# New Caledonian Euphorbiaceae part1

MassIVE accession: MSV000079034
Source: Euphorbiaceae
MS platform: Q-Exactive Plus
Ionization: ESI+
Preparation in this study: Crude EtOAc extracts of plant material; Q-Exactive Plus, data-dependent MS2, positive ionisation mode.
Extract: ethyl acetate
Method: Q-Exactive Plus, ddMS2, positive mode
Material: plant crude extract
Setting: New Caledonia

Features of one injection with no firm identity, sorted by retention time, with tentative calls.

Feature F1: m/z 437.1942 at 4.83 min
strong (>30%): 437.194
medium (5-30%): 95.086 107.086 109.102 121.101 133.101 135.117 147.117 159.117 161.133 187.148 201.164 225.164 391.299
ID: Low-mass fragments fit 109.102 C8H13+, 107.086 C8H11+, 95.086 C7H11+.

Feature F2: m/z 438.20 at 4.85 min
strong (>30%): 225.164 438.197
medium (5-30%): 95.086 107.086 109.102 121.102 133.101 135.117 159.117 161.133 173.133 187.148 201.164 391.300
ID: Low-mass fragments fit 109.102 C8H13+, 107.086 C8H11+, 95.086 C7H11+.

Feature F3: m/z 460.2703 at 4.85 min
strong (>30%): 119.086 135.081
medium (5-30%): 69.034 107.086 120.089
weak (<5%): 57.034 63.926 83.050 85.029 111.044 114.092 129.055 133.065 136.084
ID: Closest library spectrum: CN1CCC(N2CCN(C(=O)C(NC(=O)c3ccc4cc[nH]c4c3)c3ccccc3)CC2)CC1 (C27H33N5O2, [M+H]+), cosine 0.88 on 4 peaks; too weak to name it. Low-mass fragments fit 119.086 C9H11+, 107.086 C8H11+, 69.034 C4H5O+.

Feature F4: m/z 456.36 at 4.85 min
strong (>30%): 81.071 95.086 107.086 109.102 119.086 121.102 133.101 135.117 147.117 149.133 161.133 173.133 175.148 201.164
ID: Low-mass fragments fit 119.086 C9H11+, 109.102 C8H13+, 107.086 C8H11+, 95.086 C7H11+, 81.071 C6H9+.

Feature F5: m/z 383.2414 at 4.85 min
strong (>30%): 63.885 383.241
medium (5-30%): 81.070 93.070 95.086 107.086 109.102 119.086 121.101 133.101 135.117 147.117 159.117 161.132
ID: Low-mass fragments fit 119.086 C9H11+, 109.102 C8H13+, 107.086 C8H11+, 95.086 C7H11+, 93.070 C7H9+, 81.070 C6H9+.

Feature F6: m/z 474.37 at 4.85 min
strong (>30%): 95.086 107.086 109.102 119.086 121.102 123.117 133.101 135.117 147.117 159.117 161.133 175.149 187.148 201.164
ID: Low-mass fragments fit 119.086 C9H11+, 109.102 C8H13+, 107.086 C8H11+, 95.086 C7H11+.

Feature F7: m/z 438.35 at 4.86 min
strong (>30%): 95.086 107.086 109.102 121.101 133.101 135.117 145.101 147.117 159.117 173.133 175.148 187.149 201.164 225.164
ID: Low-mass fragments fit 109.102 C8H13+, 107.086 C8H11+, 95.086 C7H11+.

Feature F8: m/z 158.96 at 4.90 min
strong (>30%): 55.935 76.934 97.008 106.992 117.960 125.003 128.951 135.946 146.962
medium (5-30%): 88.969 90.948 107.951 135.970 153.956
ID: Likely calcium adduct ion: CaC4H2NO2Na+. (p = 0.69)

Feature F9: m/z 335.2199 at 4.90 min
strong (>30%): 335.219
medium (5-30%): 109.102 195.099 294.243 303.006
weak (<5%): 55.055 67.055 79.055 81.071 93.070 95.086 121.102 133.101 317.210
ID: Low-mass fragments fit 109.102 C8H13+, 95.086 C7H11+, 93.070 C7H9+, 81.071 C6H9+, 79.055 C6H7+, 67.055 C5H7+, 55.055 C4H7+.

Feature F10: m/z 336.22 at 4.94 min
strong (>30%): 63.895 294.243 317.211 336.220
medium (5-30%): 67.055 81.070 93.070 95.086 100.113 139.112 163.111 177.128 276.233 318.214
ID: Low-mass fragments fit 100.113 C6H14N+, 95.086 C7H11+, 93.070 C7H9+, 81.070 C6H9+, 67.055 C5H7+.

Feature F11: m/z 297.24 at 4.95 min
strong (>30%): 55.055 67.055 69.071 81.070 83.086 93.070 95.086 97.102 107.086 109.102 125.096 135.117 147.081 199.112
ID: Low-mass fragments fit 97.102 C7H13+, 95.086 C7H11+, 93.070 C7H9+, 83.086 C6H11+, 81.070 C6H9+, 69.071 C5H9+, 67.055 C5H7+, 55.055 C4H7+.

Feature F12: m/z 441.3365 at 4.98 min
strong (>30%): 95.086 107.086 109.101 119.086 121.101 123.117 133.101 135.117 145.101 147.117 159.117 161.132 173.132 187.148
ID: Low-mass fragments fit 119.086 C9H11+, 109.101 C8H13+, 107.086 C8H11+, 95.086 C7H11+.

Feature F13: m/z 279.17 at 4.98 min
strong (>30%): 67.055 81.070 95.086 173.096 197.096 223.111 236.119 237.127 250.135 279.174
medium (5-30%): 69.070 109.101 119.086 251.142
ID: Low-mass fragments fit 119.086 C9H11+, 109.101 C8H13+, 95.086 C7H11+, 81.070 C6H9+, 69.070 C5H9+, 67.055 C5H7+.

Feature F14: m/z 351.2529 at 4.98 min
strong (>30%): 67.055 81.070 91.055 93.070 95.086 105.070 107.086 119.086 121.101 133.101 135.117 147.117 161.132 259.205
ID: Low-mass fragments fit 119.086 C9H11+, 107.086 C8H11+, 105.070 C8H9+, 95.086 C7H11+, 93.070 C7H9+, 91.055 C7H7+, 81.070 C6H9+, 67.055 C5H7+.

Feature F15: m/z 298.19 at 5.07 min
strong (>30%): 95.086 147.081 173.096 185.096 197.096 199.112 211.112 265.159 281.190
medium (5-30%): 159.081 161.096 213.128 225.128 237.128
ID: Likely calcium adduct ion: CaC12H31N2O2Na+. (p = 0.56)

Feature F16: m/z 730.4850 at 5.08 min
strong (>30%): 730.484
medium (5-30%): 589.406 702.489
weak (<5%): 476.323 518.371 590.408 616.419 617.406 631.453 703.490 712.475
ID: Unknown.

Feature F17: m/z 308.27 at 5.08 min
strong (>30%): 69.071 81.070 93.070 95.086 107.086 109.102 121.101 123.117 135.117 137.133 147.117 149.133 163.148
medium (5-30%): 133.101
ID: Low-mass fragments fit 137.133 C10H17+, 109.102 C8H13+, 107.086 C8H11+, 95.086 C7H11+, 93.070 C7H9+, 81.070 C6H9+, 69.071 C5H9+.

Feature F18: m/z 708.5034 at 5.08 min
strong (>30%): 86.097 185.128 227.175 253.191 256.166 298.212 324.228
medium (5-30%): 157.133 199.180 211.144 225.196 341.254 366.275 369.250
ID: Low-mass fragments fit 86.097 C5H12N+.

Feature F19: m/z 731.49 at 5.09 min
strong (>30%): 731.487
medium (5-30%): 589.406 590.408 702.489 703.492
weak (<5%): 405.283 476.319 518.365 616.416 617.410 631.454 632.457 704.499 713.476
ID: C36H65N7NaO7+; most likely C36H65N7O7 as [M+Na]+. No structure assigned. The selected precursor is its M+1 isotope peak. (p = 0.73)

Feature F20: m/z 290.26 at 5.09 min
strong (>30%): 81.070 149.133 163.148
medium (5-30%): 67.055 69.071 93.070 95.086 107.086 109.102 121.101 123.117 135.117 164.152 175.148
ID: Low-mass fragments fit 109.102 C8H13+, 107.086 C8H11+, 95.086 C7H11+, 93.070 C7H9+, 81.070 C6H9+, 69.071 C5H9+, 67.055 C5H7+.

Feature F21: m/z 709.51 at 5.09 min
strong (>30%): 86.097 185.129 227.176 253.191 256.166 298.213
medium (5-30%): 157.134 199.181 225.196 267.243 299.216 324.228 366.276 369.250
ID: C36H66N7O7+; most likely C36H65N7O7 as [M+H]+. No structure assigned. The selected precursor is its M+1 isotope peak. (p = 0.78)

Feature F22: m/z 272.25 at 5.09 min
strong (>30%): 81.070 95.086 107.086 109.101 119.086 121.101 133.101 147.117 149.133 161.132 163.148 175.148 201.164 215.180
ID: Unknown.

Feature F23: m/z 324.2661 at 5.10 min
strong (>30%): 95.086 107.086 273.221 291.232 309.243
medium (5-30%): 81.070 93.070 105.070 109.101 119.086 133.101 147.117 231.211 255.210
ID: Low-mass fragments fit 119.086 C9H11+, 109.101 C8H13+, 107.086 C8H11+, 105.070 C8H9+, 95.086 C7H11+, 93.070 C7H9+, 81.070 C6H9+.

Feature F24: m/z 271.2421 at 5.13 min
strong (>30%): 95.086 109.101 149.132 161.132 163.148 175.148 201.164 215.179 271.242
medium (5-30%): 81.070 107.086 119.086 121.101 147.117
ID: Low-mass fragments fit 119.086 C9H11+, 109.101 C8H13+, 107.086 C8H11+, 95.086 C7H11+, 81.070 C6H9+.

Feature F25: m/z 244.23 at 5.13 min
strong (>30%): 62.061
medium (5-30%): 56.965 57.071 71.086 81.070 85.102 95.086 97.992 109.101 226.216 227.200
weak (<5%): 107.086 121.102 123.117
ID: No annotation.

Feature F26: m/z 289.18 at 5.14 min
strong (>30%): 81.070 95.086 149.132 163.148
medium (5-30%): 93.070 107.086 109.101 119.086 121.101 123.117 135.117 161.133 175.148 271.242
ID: Low-mass fragments fit 119.086 C9H11+, 109.101 C8H13+, 107.086 C8H11+, 95.086 C7H11+, 93.070 C7H9+, 81.070 C6H9+.

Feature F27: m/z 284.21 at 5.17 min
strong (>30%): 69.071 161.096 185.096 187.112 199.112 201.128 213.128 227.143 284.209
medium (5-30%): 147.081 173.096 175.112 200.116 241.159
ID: Low-mass fragments fit 69.071 C5H9+.

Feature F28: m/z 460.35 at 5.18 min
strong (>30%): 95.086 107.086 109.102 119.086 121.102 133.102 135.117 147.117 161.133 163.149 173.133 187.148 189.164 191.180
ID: C29H47O4+; most likely C29H46O4 as [M+H]+. No structure assigned. The selected precursor is its M+1 isotope peak. (p = 0.89)

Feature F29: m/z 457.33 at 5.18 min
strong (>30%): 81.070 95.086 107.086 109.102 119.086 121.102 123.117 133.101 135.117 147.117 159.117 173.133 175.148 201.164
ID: Low-mass fragments fit 119.086 C9H11+, 109.102 C8H13+, 107.086 C8H11+, 95.086 C7H11+, 81.070 C6H9+.
